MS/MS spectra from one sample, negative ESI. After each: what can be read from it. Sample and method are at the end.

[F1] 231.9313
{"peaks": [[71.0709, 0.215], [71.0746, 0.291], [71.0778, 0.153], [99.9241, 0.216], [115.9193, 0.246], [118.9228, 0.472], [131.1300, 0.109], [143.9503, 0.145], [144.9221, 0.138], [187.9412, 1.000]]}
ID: Reads as inorganic or metal-containing ion. tR 340 s. Collision energy 21.5.

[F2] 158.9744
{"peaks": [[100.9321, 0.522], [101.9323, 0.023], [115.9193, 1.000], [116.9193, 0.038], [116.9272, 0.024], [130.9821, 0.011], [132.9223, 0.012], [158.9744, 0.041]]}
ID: Reads as inorganic or metal-containing ion. tR 341 s. Collision energy 21.5.

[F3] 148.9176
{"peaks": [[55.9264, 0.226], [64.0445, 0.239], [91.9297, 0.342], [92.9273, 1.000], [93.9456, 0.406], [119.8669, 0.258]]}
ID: Reads as inorganic or metal-containing ion. A better scan would help confirm this. tR 341 s. Collision energy 21.5.

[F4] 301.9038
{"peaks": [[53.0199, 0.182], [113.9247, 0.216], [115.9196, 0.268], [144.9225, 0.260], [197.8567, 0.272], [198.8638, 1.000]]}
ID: Reads as inorganic or metal-containing ion. tR 341 s. Collision energy 21.5.

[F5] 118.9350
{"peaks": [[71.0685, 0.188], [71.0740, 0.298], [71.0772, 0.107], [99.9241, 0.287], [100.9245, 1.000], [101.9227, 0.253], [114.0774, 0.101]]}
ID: Reads as inorganic or metal-containing ion. A better scan would help confirm this. The spectrum may be mixed. tR 341 s. Collision energy 21.5.

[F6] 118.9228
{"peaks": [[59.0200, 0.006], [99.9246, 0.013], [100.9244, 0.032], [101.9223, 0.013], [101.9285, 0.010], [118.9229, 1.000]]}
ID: Reads as inorganic or metal-containing ion. tR 342 s. Collision energy 21.5.

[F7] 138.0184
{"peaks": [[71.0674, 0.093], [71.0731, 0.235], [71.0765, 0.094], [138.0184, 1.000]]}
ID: Reads as inorganic or metal-containing ion. A better scan would help confirm this. tR 342 s. Collision energy 21.5.

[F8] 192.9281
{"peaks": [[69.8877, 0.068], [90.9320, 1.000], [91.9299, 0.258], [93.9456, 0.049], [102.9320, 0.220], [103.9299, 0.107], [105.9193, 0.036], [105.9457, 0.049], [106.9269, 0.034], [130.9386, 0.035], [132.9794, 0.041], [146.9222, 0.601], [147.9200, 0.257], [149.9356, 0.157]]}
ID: Reads as inorganic or metal-containing ion. tR 344 s. Collision energy 21.5.

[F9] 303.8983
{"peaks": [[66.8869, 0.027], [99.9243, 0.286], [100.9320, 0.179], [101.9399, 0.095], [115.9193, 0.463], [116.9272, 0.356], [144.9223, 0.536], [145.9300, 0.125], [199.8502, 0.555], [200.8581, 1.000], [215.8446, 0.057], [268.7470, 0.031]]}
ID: Reads as inorganic or metal-containing ion. tR 344 s. Collision energy 21.5.

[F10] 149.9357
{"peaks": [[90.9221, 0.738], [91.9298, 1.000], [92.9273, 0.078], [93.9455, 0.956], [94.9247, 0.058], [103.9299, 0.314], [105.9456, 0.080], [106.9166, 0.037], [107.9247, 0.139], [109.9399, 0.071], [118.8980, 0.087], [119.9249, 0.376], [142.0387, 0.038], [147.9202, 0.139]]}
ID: Reads as inorganic or metal-containing ion. tR 345 s. Collision energy 21.5.

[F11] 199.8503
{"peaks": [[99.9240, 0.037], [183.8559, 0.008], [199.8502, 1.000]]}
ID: Reads as inorganic or metal-containing ion. A better scan would help confirm this. tR 345 s. Collision energy 21.5.

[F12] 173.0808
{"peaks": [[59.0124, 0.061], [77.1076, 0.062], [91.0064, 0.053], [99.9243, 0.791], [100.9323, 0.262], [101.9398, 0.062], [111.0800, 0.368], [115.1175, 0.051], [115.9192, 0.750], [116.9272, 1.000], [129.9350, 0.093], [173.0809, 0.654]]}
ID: Reads as inorganic or metal-containing ion. tR 346 s. Collision energy 21.5.

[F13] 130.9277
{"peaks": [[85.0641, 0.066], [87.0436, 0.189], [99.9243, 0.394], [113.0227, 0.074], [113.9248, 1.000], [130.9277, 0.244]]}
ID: Reads as inorganic or metal-containing ion. tR 347 s. Collision energy 21.5.

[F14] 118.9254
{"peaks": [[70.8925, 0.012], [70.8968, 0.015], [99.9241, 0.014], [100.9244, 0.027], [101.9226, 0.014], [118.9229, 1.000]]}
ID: Reads as inorganic or metal-containing ion. tR 347 s. Collision energy 21.5.

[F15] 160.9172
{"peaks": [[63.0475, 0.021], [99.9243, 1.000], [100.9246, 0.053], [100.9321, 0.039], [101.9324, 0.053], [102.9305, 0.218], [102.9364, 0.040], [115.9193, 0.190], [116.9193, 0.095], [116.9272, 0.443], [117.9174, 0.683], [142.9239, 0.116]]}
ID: Reads as inorganic or metal-containing ion. The spectrum may be mixed. tR 347 s. Collision energy 21.5.

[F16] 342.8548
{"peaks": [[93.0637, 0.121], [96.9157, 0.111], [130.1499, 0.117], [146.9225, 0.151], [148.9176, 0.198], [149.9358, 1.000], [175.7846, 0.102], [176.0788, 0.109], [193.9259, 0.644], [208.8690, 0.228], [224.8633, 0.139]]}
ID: Reads as inorganic or metal-containing ion. tR 347 s. Collision energy 21.5.

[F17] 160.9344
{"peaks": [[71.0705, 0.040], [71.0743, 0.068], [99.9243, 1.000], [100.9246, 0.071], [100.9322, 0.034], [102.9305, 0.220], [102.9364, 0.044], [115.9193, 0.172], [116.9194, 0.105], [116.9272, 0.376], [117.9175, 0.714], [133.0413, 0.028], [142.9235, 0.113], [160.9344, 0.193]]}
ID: Reads as inorganic or metal-containing ion. The spectrum may be mixed. tR 348 s. Collision energy 21.5.

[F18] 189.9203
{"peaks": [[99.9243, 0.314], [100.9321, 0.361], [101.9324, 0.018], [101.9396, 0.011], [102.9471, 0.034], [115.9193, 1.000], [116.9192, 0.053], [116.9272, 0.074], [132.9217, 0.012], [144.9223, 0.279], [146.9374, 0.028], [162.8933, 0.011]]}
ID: Reads as inorganic or metal-containing ion. tR 348 s. Collision energy 21.5.

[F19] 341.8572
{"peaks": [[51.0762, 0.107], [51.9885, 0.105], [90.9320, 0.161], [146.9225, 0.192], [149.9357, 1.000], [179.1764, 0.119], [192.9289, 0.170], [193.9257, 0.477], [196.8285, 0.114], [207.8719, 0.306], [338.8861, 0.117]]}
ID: Reads as inorganic or metal-containing ion. tR 348 s. Collision energy 21.5.

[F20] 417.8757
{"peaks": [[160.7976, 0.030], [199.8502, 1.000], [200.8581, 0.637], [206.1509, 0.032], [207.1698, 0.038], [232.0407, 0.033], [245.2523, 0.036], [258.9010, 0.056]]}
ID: Reads as inorganic or metal-containing ion. tR 349 s. Collision energy 21.5.

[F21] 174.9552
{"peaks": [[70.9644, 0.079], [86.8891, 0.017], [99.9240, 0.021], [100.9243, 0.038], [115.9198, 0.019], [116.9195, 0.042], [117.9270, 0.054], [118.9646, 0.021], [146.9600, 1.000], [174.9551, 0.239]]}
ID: Reads as inorganic or metal-containing ion. tR 349 s. Collision energy 21.5.

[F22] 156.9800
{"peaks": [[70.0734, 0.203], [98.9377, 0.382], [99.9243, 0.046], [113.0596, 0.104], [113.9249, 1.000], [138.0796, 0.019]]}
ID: Reads as inorganic or metal-containing ion. tR 349 s. Collision energy 21.5.

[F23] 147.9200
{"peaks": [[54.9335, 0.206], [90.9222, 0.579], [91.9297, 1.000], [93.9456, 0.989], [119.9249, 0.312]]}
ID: Reads as inorganic or metal-containing ion. tR 350 s. Collision energy 21.5.

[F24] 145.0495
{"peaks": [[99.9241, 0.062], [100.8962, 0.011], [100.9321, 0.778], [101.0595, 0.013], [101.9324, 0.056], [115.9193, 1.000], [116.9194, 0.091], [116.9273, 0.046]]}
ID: Reads as inorganic or metal-containing ion. The spectrum may be mixed. tR 350 s. Collision energy 21.5.

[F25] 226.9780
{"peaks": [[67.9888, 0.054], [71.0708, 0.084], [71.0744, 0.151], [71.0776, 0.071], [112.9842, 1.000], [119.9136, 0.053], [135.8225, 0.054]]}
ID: Reads as inorganic or metal-containing ion. A better scan would help confirm this. tR 351 s. Collision energy 21.5.

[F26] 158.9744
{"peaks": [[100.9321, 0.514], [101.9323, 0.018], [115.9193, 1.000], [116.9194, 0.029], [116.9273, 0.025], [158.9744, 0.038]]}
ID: Reads as inorganic or metal-containing ion. tR 351 s. Collision energy 21.5.

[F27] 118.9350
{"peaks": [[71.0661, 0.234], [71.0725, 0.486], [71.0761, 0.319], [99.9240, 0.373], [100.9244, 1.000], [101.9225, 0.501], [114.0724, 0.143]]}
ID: Reads as inorganic or metal-containing ion. A better scan would help confirm this. The spectrum may be mixed. tR 353 s. Collision energy 21.5.

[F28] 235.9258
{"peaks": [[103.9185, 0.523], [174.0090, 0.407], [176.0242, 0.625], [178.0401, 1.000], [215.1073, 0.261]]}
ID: Reads as inorganic or metal-containing ion. A better scan would help confirm this. tR 354 s. Collision energy 21.5.

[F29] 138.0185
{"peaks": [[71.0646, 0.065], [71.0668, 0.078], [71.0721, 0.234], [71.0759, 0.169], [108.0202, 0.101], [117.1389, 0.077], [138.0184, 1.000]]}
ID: Reads as inorganic or metal-containing ion. A better scan would help confirm this. tR 354 s. Collision energy 21.5.

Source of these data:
Organism or sample type: Solanum lycopersicum
MS platform: Thermo Q Exactive Plus Orbitrap
Method: C30 reversed phase, negative mode
Extract: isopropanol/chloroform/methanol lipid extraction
Strain: Moneymaker
Treatment: control (no waterlogging)
Material: roots
Run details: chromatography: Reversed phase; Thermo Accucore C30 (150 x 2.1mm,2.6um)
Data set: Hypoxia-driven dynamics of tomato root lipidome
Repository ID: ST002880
